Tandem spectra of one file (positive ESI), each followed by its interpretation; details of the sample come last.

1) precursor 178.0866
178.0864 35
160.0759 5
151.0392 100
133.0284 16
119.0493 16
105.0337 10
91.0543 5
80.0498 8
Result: Ion formula probably C10H12NO2+. RT 95 s.

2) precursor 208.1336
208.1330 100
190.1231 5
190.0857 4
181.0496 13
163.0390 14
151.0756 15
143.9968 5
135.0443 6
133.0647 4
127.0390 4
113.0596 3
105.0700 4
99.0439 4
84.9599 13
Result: Composition C12H18NO2+; not identified further. RT 69 s.

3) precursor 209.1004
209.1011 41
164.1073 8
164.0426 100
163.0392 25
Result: Composition C11H14NO3+; not identified further. The selected precursor is its M+1 isotope peak. RT 81 s.

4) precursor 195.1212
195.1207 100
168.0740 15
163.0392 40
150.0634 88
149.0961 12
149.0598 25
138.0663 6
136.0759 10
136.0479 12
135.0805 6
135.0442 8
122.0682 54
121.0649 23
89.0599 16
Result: Composition C11H16NO2+; not identified further. The selected precursor is its M+1 isotope peak. RT 57 s.

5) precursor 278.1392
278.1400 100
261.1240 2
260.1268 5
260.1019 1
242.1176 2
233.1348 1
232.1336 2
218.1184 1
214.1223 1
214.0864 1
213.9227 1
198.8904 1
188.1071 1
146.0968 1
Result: Ion formula probably C15H20NO4+. RT 72 s.

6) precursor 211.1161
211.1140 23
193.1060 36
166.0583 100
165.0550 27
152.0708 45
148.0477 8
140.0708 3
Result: Composition C11H16NO3+; not identified further. The selected precursor is its M+1 isotope peak. RT 92 s.

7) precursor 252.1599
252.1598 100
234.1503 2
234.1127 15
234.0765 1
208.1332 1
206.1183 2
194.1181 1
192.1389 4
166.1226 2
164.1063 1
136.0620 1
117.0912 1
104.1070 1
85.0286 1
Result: Ion formula probably C14H22NO3+. RT 79 s.

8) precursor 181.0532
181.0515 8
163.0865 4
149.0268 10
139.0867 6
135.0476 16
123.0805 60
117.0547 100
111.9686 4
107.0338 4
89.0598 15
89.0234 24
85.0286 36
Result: C6H13O4S+; most likely C6H12O4S as [M+H]+. No structure assigned. RT 60 s.
Assigned peaks: m/z 85.0286 C4H5O2+ loss of C2H8O2S; m/z 89.0234 C3H5O3+ loss of C3H8OS; m/z 89.0598 C4H9O2+ loss of C2H4O2S; m/z 117.0547 C5H9O3+ loss of CH4OS; m/z 135.0476 C5H11O2S+ loss of CH2O2; m/z 149.0268 C5H9O3S+ loss of CH4O; m/z 181.0515 C6H13O4S+ (precursor)

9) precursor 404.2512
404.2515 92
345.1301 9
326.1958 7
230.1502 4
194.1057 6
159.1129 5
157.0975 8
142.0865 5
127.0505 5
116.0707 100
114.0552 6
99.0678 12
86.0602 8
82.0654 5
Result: Tentative formulas, best first: C17H34N5O6+, score 0.74. If right, neutral C17H33N5O6, [M+H]+. If C17H34N5O6+: peaks explained: 230.1502 C10H20N3O3+, 159.1129 C7H15N2O2+, 157.0975 C7H13N2O2+, 142.0865 C7H12NO2+, 127.0505 C5H7N2O2+, 116.0707 C5H10NO2+, 114.0552 C5H8NO2+, 86.0602 C4H8NO+, 82.0654 C5H8N+. RT 62 s.

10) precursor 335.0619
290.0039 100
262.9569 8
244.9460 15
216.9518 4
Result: Neutral losses: C2H7N to 290.0039. Tentative formulas, best first: C16H16ClN2O2S+, score 0.84. If right, neutral C16H15ClN2O2S, [M+H]+. RT 87 s.

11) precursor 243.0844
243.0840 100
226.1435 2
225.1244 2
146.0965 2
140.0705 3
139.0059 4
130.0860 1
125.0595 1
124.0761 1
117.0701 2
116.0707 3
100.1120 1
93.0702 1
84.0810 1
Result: Low-mass fragments fit 140.0705 C7H10NO2+, 124.0761 C7H10NO+, 117.0701 C9H9+, 93.0702 C7H9+, 84.0810 C5H10N+. Commonly read as 84.0810 (lysine or pipecolate immonium), though other structures fit. RT 67 s.

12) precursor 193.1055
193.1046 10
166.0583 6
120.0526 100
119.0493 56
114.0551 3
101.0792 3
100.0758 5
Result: Composition C11H14NO2+; not identified further. The selected precursor is its M+1 isotope peak. RT 72 s.

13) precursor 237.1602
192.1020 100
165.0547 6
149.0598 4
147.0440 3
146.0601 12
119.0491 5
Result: Ion formula probably C13H21N2O2+. RT 62 s.
Assigned peaks: m/z 119.0491 C8H7O+; m/z 192.1020 C11H14NO2+ loss of C2H7N
Candidates for C13H20N2O2 [M+H]+, with the chance of each: 3,5-bis[(dimethylamino)methyl]-4-hydroxybenzaldehyde, CN(C)Cc1cc(C=O)cc(CN(C)C)c1O (17%); 3,5-bis[(dimethylamino)methyl]-2-hydroxybenzaldehyde, CN(C)Cc1cc(C=O)c(O)c(CN(C)C)c1 (3%); other (80%)

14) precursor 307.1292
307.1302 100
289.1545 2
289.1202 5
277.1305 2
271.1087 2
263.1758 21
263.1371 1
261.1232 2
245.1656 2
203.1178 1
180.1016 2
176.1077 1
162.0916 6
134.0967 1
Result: Ion formula probably C15H19N2O5+. RT 73 s.

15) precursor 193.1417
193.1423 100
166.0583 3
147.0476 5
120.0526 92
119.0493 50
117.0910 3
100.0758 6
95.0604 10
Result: Composition C12H18NO+; not identified further. The selected precursor is its M+1 isotope peak. RT 61 s.

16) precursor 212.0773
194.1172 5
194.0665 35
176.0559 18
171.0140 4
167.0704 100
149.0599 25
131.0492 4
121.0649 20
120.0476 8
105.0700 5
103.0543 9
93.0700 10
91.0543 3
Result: Neutral losses: H2O to 194.0665, 2 H2O to 176.0559. RT 54 s.

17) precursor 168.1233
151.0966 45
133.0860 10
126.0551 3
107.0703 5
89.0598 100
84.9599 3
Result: Likely Triethylene glycol, OCCOCCOCCO (C6H14O4, [M+NH4]+). Likely class: Organooxygen compounds. RT 64 s.
Assigned peaks: m/z 89.0598 C4H9O2+ loss of C2H9NO2; m/z 107.0703 C4H11O3+ loss of C2H7NO; m/z 133.0860 C6H13O3+ loss of H2O + NH3; m/z 151.0966 C6H15O4+ loss of NH3
Candidates for C6H14O4 [M+NH4]+, with the chance of each: Triethylene glycol, OCCOCCOCCO (80%); other (20%)

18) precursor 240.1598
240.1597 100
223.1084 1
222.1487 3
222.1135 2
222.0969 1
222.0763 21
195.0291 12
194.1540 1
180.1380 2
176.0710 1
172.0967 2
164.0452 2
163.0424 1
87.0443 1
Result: Ion formula probably C13H22NO3+. This scan alone may not settle the call. RT 80 s.

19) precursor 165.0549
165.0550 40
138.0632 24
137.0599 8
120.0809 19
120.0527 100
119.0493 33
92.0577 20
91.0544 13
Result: Neutral losses: CH2O2 to 119.0493, C2H2O3 to 91.0544. Low-mass fragments fit 91.0544 C7H7+. RT 79 s.

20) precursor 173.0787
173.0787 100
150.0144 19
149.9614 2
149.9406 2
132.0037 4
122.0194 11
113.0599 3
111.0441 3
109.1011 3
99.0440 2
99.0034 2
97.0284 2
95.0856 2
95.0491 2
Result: Ion formula probably C6H14NaO4+. RT 68 s.

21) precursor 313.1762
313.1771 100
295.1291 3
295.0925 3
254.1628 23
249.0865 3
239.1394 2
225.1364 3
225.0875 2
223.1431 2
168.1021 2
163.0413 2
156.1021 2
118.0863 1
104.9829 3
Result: Ion formula probably C15H25N2O5+. RT 91 s.
Assigned peaks: m/z 104.9829 C2HO5+; m/z 118.0863 C5H12NO2+; m/z 156.1021 C8H14NO2+; m/z 168.1021 C9H14NO2+; m/z 225.0875 C10H13N2O4+ loss of C5H12O; m/z 225.1364 C12H19NO3+•; m/z 239.1394 C12H19N2O3+ loss of C3H6O2; m/z 254.1628 C13H22N2O3+•; m/z 313.1771 C15H25N2O5+ (precursor)

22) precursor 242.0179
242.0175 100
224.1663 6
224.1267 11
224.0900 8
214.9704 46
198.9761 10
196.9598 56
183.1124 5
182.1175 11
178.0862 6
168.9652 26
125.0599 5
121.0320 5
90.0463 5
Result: Ion formula probably C10H13BrNO+. RT 61 s.
Assigned peaks: m/z 168.9652 C7H6Br+ loss of C3H7NO; m/z 196.9598 C8H6BrO+ loss of C2H7N; m/z 198.9761 C8H8BrO+ loss of C2H5N; m/z 242.0175 C10H13BrNO+ (precursor)
Candidates for C10H14BrNO2 [M+H-H2O]+, with the chance of each: CN(C)Cc1cc(Br)cc(CO)c1O (in silico) (12%); other (88%)

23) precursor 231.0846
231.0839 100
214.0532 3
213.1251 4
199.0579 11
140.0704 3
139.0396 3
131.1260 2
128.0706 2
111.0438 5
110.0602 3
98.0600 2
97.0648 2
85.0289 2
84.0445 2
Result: C8H16NaO6+; most likely C8H16O6 as [M+Na]+. No structure assigned. This scan alone may not settle the call. RT 57 s.
Assigned peaks: m/z 85.0289 C4H5O2+; m/z 97.0648 C6H9O+; m/z 111.0438 C6H7O2+; m/z 139.0396 C7H7O3+ loss of CH9NaO3; m/z 199.0579 C7H12NaO5+ loss of CH4O; m/z 231.0839 C8H16NaO6+ (precursor)

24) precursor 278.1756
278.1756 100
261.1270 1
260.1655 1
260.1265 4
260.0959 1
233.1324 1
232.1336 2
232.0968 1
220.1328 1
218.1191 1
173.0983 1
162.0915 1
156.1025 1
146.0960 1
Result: Ion formula probably C16H24NO3+. RT 92 s.

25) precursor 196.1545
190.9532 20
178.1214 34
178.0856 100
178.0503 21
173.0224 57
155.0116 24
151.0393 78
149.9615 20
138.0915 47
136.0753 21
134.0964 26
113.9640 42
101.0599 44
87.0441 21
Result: Ion formula probably C8H22NO4+. This scan alone may not settle the call. RT 63 s.

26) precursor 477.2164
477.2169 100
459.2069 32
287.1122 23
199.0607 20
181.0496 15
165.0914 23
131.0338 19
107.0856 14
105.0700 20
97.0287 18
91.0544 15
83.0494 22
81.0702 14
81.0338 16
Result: Tentative formulas, best first: C22H39O7P2+, score 0.61; C22H37O9S+, score 0.13. If right, neutral C22H38O7P2, [M+H]+. If C22H39O7P2+: main product ions: 459.2069 C22H37O6P2+, 181.0496 C9H9O4+, 165.0914 C10H13O2+, 131.0338 C5H7O4+, 107.0856 C8H11+, 105.0700 C8H9+, 97.0287 C5H5O2+, 91.0544 C7H7+, 83.0494 C5H7O+, 81.0702 C6H9+, 81.0338 C5H5O+. RT 60 s.

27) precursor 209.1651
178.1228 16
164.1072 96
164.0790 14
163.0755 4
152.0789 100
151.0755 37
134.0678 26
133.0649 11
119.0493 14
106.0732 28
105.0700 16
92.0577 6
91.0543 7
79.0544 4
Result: C12H21N2O+; most likely C12H20N2O as [M+H]+. No structure assigned. Some main peaks are unassigned, so the spectrum may be mixed. RT 51 s.

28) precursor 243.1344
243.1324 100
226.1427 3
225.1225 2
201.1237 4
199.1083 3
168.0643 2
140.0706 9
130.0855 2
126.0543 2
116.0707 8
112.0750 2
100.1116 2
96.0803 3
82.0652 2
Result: Neutral losses: H2O to 225.1225, C2H2O to 201.1237. Tentative formulas, best first: C11H19N2O4+, score 0.88. If right, neutral C11H18N2O4, [M+H]+. If C11H19N2O4+: peaks explained: 201.1237 C9H17N2O3+, 199.1083 C9H15N2O3+, 140.0706 C7H10NO2+, 130.0855 C6H12NO2+, 126.0543 C6H8NO2+, 116.0707 C5H10NO2+, 112.0750 C6H10NO+, 100.1116 C6H14N+, 96.0803 C6H10N+, 82.0652 C5H8N+. RT 76 s.

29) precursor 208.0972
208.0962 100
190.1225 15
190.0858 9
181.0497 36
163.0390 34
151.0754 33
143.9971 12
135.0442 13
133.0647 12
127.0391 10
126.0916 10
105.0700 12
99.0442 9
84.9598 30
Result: Composition C11H14NO3+; not identified further. RT 68 s.
Assigned peaks: m/z 99.0442 C5H7O2+; m/z 105.0700 C8H9+; m/z 126.0916 C7H12NO+ loss of C4H2O2; m/z 127.0391 C6H7O3+ loss of C5H7N; m/z 133.0647 C9H9O+ loss of C2H5NO2; m/z 135.0442 C8H7O2+ loss of C3H7NO; m/z 151.0754 C9H11O2+ loss of C2H3NO; m/z 163.0390 C9H7O3+ loss of C2H7N; m/z 190.0858 C11H12NO2+ loss of H2O; m/z 208.0962 C11H14NO3+ (precursor)

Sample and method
Source given for the study: environmental samples
Mass spectrometer: Q Exactive
Preparation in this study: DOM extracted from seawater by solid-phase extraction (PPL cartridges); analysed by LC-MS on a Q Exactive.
Sample metadata: method: Q Exactive LC-MS; material: coral reef seawater dissolved organic matter; extract: solid-phase extraction (PPL); setting: coral reef
Title: DOM - Curacao Coral Reef
